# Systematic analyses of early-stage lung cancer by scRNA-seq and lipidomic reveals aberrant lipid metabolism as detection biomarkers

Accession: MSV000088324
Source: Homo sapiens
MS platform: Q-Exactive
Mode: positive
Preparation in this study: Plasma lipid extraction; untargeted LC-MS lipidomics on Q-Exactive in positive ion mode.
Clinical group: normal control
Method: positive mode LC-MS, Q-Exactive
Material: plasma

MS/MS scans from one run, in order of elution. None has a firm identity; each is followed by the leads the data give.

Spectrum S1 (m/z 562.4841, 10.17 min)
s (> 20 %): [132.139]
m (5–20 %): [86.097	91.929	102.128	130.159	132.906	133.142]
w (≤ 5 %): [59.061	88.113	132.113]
By mass alone: 132.139 C7H18NO+, 130.159 C8H20N+, 102.128 C6H16N+, 86.097 C5H12N+. Possible markers: 86.097 (leucine or isoleucine immonium). No formula scored well. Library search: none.

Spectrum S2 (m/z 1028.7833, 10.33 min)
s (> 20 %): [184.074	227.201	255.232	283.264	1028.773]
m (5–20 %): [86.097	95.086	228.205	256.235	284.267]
By mass alone: 95.086 C7H11+, 86.097 C5H12N+. No formula scored well. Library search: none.

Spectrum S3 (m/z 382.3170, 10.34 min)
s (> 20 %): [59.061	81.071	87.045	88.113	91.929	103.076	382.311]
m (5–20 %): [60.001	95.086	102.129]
By mass alone: 102.129 C6H16N+, 95.086 C7H11+, 88.113 C5H14N+, 87.045 C4H7O2+, 81.071 C6H9+, 59.061 C2H7N2+. No formula scored well. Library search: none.
